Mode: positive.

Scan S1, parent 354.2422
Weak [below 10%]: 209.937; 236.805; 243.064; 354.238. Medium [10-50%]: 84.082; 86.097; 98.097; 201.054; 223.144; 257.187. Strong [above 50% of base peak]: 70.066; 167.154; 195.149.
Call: Small ions: 98.097 C6H12N+, 86.097 C5H12N+, 84.082 C5H10N+, 70.066 C4H8N+. Retention 19.6 min.

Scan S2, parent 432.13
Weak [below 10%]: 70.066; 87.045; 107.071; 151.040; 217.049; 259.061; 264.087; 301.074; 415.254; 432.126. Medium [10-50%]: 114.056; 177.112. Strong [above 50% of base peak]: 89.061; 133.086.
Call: Small ions: 89.061 C4H9O2+. Retention 19.6 min.

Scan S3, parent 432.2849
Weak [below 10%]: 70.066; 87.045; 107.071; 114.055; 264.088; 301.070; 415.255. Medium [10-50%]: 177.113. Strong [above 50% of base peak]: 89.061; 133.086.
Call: Small ions: 89.061 C4H9O2+, 87.045 C4H7O2+, 70.066 C4H8N+. Retention 19.6 min.

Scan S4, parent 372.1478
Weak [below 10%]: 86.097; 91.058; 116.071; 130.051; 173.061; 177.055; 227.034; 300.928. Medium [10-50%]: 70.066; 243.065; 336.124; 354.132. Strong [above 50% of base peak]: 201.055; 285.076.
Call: Small ions: 86.097 C5H12N+, 70.066 C4H8N+. Retention 19.6 min.

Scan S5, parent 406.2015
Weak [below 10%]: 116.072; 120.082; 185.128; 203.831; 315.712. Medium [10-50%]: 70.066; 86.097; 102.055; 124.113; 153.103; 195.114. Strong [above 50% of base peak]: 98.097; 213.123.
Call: Small ions: 116.072 C5H10NO2+, 102.055 C4H8NO2+, 98.097 C6H12N+, 86.097 C5H12N+, 70.066 C4H8N+. Retention 19.7 min.

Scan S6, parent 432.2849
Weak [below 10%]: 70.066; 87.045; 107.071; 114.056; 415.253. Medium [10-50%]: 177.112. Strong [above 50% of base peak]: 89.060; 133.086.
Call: Small ions: 89.060 C4H9O2+. Retention 19.7 min.

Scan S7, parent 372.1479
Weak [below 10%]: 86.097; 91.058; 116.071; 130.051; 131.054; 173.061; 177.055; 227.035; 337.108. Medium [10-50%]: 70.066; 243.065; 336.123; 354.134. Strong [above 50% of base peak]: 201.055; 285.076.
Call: Small ions: 86.097 C5H12N+, 70.066 C4H8N+. Retention 19.7 min.

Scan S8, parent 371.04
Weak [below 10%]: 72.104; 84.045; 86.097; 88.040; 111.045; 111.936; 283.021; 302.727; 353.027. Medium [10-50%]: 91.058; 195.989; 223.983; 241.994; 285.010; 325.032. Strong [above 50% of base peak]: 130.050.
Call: No confident match or formula. Retention 19.7 min.

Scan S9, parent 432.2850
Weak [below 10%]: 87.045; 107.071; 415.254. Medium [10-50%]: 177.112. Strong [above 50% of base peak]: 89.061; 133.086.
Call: Small ions: 89.061 C4H9O2+. Retention 19.7 min.

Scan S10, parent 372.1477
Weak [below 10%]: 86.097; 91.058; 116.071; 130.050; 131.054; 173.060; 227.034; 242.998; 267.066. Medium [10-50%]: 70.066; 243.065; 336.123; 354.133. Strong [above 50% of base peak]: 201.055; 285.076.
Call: Small ions: 86.097 C5H12N+, 70.066 C4H8N+. Retention 19.7 min.

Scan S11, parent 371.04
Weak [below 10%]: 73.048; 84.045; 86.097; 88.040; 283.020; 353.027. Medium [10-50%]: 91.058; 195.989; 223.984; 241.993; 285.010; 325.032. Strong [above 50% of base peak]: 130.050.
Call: Unknown. Retention 19.7 min.

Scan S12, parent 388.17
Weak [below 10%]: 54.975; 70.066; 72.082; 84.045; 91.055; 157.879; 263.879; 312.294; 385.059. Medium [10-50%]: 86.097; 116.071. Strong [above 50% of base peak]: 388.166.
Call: Small ions: 116.071 C5H10NO2+, 86.097 C5H12N+, 84.045 C4H6NO+, 72.082 C4H10N+, 70.066 C4H8N+. Retention 19.7 min.

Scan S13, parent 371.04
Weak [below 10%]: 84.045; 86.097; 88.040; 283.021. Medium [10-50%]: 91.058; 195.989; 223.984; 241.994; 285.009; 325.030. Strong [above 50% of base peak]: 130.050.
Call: Small ions: 84.045 C4H6NO+. Retention 19.7 min.

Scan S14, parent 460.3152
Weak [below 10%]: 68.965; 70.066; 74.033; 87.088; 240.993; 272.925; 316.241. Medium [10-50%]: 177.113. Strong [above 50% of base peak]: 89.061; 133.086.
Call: Small ions: 89.061 C4H9O2+, 70.066 C4H8N+. Retention 19.7 min.

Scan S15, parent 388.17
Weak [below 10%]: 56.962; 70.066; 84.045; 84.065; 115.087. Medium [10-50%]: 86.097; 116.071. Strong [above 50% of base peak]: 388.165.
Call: Small ions: 116.071 C5H10NO2+, 115.087 C5H11N2O+, 86.097 C5H12N+, 84.045 C4H6NO+, 70.066 C4H8N+. Retention 19.7 min.

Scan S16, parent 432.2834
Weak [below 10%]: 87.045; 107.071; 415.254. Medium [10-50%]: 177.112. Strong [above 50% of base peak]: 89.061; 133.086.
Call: Small ions: 89.061 C4H9O2+. Retention 19.7 min.

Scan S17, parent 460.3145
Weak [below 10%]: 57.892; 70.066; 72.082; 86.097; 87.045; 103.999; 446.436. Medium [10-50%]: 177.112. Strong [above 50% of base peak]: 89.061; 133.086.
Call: Small ions: 89.061 C4H9O2+, 86.097 C5H12N+, 70.066 C4H8N+. Retention 19.7 min.

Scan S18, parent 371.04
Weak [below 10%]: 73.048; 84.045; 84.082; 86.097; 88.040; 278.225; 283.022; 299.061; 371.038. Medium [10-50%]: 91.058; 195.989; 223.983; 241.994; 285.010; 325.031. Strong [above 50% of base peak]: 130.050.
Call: Small ions: 84.045 C4H6NO+. Retention 19.7 min.

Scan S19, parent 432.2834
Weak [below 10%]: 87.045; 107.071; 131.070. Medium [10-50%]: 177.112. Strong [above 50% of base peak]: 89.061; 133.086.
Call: Small ions: 89.061 C4H9O2+. Retention 19.8 min.

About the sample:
Species: Streptomyces coelicolor
Mass spectrometer: Diones UltiMate 3000
Preparation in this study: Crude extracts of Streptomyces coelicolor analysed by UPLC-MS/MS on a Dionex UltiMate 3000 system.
Data set: Streptomyces data August 2019
